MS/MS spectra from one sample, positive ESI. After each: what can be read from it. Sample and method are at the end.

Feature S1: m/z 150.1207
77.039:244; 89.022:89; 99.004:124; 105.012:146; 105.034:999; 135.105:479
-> Formula: undetermined. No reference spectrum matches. Retention 205 s.

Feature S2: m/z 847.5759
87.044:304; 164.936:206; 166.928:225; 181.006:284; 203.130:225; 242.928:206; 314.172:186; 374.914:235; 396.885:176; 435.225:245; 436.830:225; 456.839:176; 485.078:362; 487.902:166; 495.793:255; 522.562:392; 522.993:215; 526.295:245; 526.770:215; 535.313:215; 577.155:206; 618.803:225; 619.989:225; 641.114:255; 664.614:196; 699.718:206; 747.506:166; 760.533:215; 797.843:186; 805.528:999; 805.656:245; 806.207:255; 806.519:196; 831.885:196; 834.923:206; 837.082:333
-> Neutral losses: C3H6 to 805.528. Small ions: 87.044 C4H7O2+. Formula: undetermined. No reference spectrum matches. Retention 411 s.

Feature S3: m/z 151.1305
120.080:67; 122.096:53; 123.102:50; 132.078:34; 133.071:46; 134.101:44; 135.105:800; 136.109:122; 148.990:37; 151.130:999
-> Best ion formula, uncertain: C10H16N+. The selected precursor is its M+1 isotope peak. Retention 380 s.

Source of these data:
Mass spectrometer: maXis
Run type: blank
Title: Danone fermentation study
Tags: fecal, fermentation, fermented foods
